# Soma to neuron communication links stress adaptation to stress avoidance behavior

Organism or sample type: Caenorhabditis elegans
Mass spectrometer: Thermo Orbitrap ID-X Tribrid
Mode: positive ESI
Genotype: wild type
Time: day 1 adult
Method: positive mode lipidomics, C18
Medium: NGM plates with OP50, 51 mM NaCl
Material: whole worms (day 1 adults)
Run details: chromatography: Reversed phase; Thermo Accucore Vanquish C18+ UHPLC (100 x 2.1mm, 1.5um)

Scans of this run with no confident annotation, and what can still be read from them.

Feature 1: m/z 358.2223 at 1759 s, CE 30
304.1553 (420), 181.0316 (375), 154.0708 (363, C4H12NO5+), 123.0634 (394), 101.0596 (375, C5H9O2+), 88.1119 (999, C5H14N+), 74.0965 (504, C4H12N+), 73.9432 (372)
Interpretation: Tentative composition C18H32NO6+. A better scan would help confirm this. The spectrum may be mixed.

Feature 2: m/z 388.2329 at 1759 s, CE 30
265.0898 (172), 184.1804 (165), 131.8692 (154), 97.0649 (273, C6H9O+), 88.1121 (999, C5H14N+), 74.9541 (185)
Interpretation: Tentative composition C19H34NO7+. A better scan would help confirm this. The spectrum may be mixed.

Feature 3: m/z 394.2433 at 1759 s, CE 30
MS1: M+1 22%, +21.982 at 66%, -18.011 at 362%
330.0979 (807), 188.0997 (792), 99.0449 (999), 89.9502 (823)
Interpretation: Tentative composition C18H36NO8+. Another ion of the same compound would help confirm this. Much of the strong signal is not assigned to this ion.

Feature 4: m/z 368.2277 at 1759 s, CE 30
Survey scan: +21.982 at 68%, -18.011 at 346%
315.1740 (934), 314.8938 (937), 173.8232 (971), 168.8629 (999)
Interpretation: Tentative composition C16H34NO8+. Another ion of the same compound would help confirm this. Much of the strong signal is not assigned to this ion.

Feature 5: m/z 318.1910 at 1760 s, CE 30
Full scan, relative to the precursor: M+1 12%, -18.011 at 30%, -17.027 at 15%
157.0863 (452, C8H13O3+), 123.0806 (574, C8H11O+), 115.0750 (512, C6H11O2+), 113.1363 (266), 113.0595 (372, C6H9O2+), 101.0598 (487, C5H9O2+), 99.0439 (698, C5H7O2+), 97.0646 (999, C6H9O+)
Interpretation: Tentative composition C15H28NO6+.

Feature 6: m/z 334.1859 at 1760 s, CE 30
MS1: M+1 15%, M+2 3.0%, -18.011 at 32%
319.2853 (247), 225.9057 (284), 176.1228 (242), 131.0696 (340, C6H11O3+), 123.0803 (289, C8H11O+), 115.0751 (344, C6H11O2+), 113.0598 (685, C6H9O2+), 111.0808 (299, C7H11O+), 101.0594 (599, C5H9O2+), 97.0648 (999, C6H9O+), 96.1258 (225), 85.0286 (245, C4H5O2+), 73.0298 (220), 59.0494 (257, C3H7O+)
Interpretation: C15H28NO7+; most likely C15H24O7 as [M+NH4]+. No structure assigned.

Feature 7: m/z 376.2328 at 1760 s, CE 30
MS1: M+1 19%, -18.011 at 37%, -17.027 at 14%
310.7884 (432), 157.0865 (607, C8H13O3+), 145.9988 (494), 125.8420 (430), 111.0815 (416), 101.0597 (665, C5H9O2+), 99.0436 (979, C5H7O2+), 97.0645 (999, C6H9O+), 88.1118 (961, C5H14N+)
Interpretation: Tentative composition C18H34NO7+.

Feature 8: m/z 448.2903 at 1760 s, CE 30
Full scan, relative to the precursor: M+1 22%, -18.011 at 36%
418.1876 (180), 318.2302 (212), 123.0808 (294, C8H11O+), 99.0440 (212, C5H7O2+), 97.0647 (295, C6H9O+), 88.1118 (999, C5H14N+)
Interpretation: Tentative composition C22H42NO8+.

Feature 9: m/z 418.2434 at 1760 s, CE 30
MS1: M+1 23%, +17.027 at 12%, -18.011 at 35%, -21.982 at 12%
123.0804 (441, C8H11O+), 88.1121 (999, C5H14N+), 79.1067 (371), 78.9572 (388), 74.0966 (770, C4H12N+), 59.0604 (462)
Interpretation: Tentative composition C20H36NO8+. Another ion of the same compound would help confirm this.

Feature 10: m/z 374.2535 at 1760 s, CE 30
199.2198 (384), 153.0912 (423, C9H13O2+), 88.1121 (867, C5H14N+), 74.0963 (999, C4H12N+), 71.0499 (402, C4H7O+), 59.0603 (535)
Interpretation: Tentative composition C19H36NO6+. A better scan would help confirm this. The spectrum may be mixed.

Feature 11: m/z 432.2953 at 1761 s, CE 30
416.8054 (279), 123.0804 (409, C8H11O+), 97.0646 (322, C6H9O+), 88.1119 (999, C5H14N+), 74.0962 (325, C4H12N+)
Interpretation: Tentative composition C22H42NO7+. The spectrum may be mixed.

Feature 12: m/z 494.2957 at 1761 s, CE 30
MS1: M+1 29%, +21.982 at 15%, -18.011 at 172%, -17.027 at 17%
375.2015 (752, C18H31O8+), 133.9162 (646), 99.0435 (999, C5H7O2+), 97.0650 (979, C6H9O+)
Interpretation: Tentative composition C23H44NO10+.

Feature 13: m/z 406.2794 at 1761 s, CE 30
292.7140 (561), 97.0651 (632, C6H9O+), 88.1117 (999, C5H14N+), 85.0186 (532)
Interpretation: Tentative composition C20H40NO7+. A better scan would help confirm this. The spectrum may be mixed.

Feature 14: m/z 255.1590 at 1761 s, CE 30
114.0627 (643), 111.0440 (999, C6H7O2+), 100.9902 (695), 70.0040 (793)
Interpretation: Ion formula C14H23O4+; adduct and structure open. A better scan would help confirm this. The spectrum may be mixed.
Candidates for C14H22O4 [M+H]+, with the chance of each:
- CC(=O)OCC1C(C)C=CC(C)C1COC(C)=O (7%)
- COC(=O)CC1(C)OCC2(CC=C(C)CC2)CO1 (3%)
- other (90%)

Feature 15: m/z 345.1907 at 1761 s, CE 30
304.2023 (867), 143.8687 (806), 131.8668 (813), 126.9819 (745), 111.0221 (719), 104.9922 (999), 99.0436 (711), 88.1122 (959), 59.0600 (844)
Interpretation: Tentative composition C17H29O7+. Another ion of the same compound would help confirm this. Much of the strong signal is not assigned to this ion. The spectrum may be mixed.

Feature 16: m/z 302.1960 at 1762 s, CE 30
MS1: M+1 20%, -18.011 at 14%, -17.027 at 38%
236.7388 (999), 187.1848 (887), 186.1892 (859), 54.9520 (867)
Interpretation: Tentative composition C15H28NO5+. A better scan would help confirm this. Much of the strong signal is not assigned to this ion.

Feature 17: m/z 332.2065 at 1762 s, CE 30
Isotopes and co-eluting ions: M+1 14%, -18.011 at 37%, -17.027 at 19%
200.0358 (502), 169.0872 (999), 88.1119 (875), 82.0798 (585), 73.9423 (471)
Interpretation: Tentative composition C16H30NO6+. A better scan would help confirm this.

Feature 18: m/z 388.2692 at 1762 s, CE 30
303.0509 (188), 113.0597 (248, C6H9O2+), 88.1120 (999, C5H14N+), 74.0961 (254, C4H12N+), 52.0153 (166)
Interpretation: Tentative composition C20H38NO6+. The spectrum may be mixed.

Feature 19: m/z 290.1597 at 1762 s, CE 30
227.1272 (520, C12H19O4+), 222.8215 (221), 214.8211 (233), 205.1313 (215), 169.0859 (999, C9H13O3+), 127.0750 (312, C7H11O2+), 109.0644 (271, C7H9O+), 71.8976 (225)
Interpretation: Tentative composition C13H24NO6+. The spectrum may be mixed.
